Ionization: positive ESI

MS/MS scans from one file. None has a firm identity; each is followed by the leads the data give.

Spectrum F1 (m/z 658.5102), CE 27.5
data = {55.0551: 28, 57.0708: (999, "C4H9+"), 59.0500: (231, "C3H7O+"), 71.0864: (720, "C5H11+"), 85.1019: (620, "C6H13+"), 87.0448: (69, "C4H7O2+"), 89.0604: (590, "C4H9O2+"), 99.1174: (120, "C7H15+"), 113.1330: (41, "C8H17+"), 117.0915: (55, "C6H13O2+"), 131.0707: 27, 133.0861: (441, "C6H13O3+"), 155.1796: (108, "C11H23+"), 175.0969: 32, 177.1123: (225, "C8H17O4+"), 213.2213: (203, "C14H29O+"), 221.1386: (43, "C10H21O5+"), 265.1662: 26, 271.2635: (88, "C17H35O2+"), 371.2284: (158, "C16H35O9+"), 411.2603: 33, 658.5101: (68, "C33H72NO11+ precursor")}
Annotation: Tentatively C13-Alcohol-10-ethoxylate, CCCCCCCCCCCCCOCCOCCOCCOCCOCCOCCOCCOCCOCCOCCO or a related isomer (C33H68O11, [M+NH4]+). Likely class: Organooxygen compounds. (p = 0.52).
Ranked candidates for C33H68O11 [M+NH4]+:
  C13-Alcohol-10-ethoxylate, CCCCCCCCCCCCCOCCOCCOCCOCCOCCOCCOCCOCCOCCOCCO: 0.38
  CC(C)CCCCCCCCCCOCCOCCOCCOCCOCCOCCOCCOCCOCCOCCO: 0.04
  not listed: 0.58

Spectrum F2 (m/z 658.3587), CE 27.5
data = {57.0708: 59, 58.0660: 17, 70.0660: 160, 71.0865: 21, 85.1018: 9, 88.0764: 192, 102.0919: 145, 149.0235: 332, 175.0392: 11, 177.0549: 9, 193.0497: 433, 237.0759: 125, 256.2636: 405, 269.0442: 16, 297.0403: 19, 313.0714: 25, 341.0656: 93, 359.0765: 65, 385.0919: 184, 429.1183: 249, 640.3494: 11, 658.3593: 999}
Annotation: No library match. Tentative formulas, best first: C36H52NO10+, score 0.79. If C36H52NO10+: fragment formulas: 429.1183 C22H21O9+, 385.0919 C20H17O8+, 359.0765 C18H15O8+, 341.0656 C18H13O7+, 313.0714 C17H13O6+, 297.0403 C16H9O6+, 256.2636 C16H34NO+, 237.0759 C12H13O5+, 193.0497 C10H9O4+, 149.0235 C8H5O3+, 102.0919 C5H12NO+, 88.0764 C4H10NO+, 71.0865 C5H11+, 70.0660 C4H8N+, 57.0708 C4H9+.

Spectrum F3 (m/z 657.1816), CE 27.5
data = {67.0551: 16, 81.0343: (40, "C5H5O+"), 81.0705: 17, 85.0292: 17, 95.0864: 16, 97.0291: 16, 111.0446: 17, 125.0600: 21, 151.0392: (415, "C8H7O3+"), 169.0496: (47, "C8H9O4+"), 269.0452: 23, 272.0317: 26, 283.0614: 23, 287.0548: (50, "C15H11O6+"), 295.0825: 26, 297.0396: (132, "C16H9O6+"), 301.0704: 20, 312.0627: 37, 313.0937: 18, 315.0500: (451, "C16H11O7+"), 330.0732: (114, "C17H14O7+•"), 345.0970: (999, "C18H17O7+")}
Annotation: Ion formula probably C32H33O15+. (p = 0.87)

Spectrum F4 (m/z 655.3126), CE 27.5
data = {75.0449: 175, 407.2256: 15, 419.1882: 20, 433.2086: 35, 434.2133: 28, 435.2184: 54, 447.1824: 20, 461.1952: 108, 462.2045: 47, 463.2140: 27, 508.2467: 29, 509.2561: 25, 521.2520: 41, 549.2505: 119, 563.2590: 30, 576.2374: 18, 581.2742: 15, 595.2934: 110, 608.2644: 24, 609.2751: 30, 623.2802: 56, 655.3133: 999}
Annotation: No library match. No confident formula. Mass differences fit C2H4O2 to 595.2934, C6H10O4 to 509.2561.

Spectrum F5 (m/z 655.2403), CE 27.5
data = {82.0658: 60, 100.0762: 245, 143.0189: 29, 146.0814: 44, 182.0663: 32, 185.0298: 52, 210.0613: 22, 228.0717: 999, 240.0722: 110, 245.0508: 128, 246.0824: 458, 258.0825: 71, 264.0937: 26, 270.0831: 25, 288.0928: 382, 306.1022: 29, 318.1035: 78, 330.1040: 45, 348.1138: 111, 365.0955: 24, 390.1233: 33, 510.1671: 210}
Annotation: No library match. No confident formula. Small ions: 100.0762 C5H10NO+, 82.0658 C5H8N+.

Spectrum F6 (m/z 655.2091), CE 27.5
data = {53.0395: 18, 55.0552: 16, 68.9980: 18, 69.0344: (60, "C4H5O+"), 71.0501: 23, 81.0343: (87, "C5H5O+"), 83.0499: (41, "C5H7O+"), 85.0292: (79, "C4H5O2+"), 87.0085: 23, 97.0291: (48, "C5H5O2+"), 99.0447: 31, 101.0603: 39, 109.0290: (128, "C6H5O2+"), 111.0446: 15, 127.0394: (999, "C6H7O3+"), 137.0811: 36, 141.0189: 19, 145.0498: 25, 213.0399: 19, 231.0503: 23, 357.0829: 28, 375.0926: 32}
Annotation: Ion formula probably C26H39O19+. (p = 0.83)

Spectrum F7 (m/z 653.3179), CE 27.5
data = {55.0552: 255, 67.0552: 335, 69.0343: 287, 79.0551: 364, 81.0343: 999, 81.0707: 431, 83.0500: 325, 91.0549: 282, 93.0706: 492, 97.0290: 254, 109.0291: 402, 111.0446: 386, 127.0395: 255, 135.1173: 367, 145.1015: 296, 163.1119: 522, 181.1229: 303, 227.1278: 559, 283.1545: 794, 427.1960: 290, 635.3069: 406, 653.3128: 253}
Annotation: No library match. No confident formula. Mass differences fit H2O to 635.3069. Small ions: 163.1119 C11H15O+, 145.1015 C11H13+, 135.1173 C10H15+, 127.0395 C6H7O3+, 111.0446 C6H7O2+, 109.0291 C6H5O2+, 97.0290 C5H5O2+, 93.0706 C7H9+, 91.0549 C7H7+. Commonly read as 91.0549 (benzyl or tropylium), though other structures fit.

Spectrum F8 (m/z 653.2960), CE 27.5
data = {225.1391: (33, "C15H17N2+"), 417.2142: 18, 447.2214: 24, 463.2141: 26, 475.2142: 27, 487.2166: (39, "C36H27N2+ (loss of CH14N2O7)"), 491.2015: 71, 500.2191: (28, "C29H30N3O5+ (loss of C8H11NO2)"), 501.1822: 28, 501.2412: 27, 519.2394: 39, 528.2226: 30, 529.2251: 47, 551.2701: 67, 560.2433: (68, "C36H34NO5+ (loss of CH7N3O2)"), 566.2847: 33, 575.2697: 93, 588.2396: 62, 603.2607: (52, "C36H35N4O5+ (loss of CH6O2)"), 621.2821: 26, 635.2869: (520, "C37H39N4O6+ (loss of H2O)"), 653.2978: (999, "C37H41N4O7+ precursor")}
Annotation: Likely formula C37H40N4O7 ([M+H]+, ion C37H41N4O7+). Likely class: Tetrapyrroles and derivatives. (p = 0.90).
Ranked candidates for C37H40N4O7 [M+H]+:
  C=Cc1c2[nH]c(c1C)C=C1N=C(C(=C(O)C(=O)OC)C3=NC(=CC4=NC(=C2)C(C)=C4CC)C(C)=C3C(=O)OC)C(CCC(=O)OC)C1C: 0.06
  C=Cc1c(C)c2cc3nc(c4c5nc(cc6[nH]c(cc1[nH]2)c(C)c6CC)C(C)=C5C(=O)OC4(OC)C(=O)OC)C(CCC(=O)OC)C3C: 0.04
  not listed: 0.90
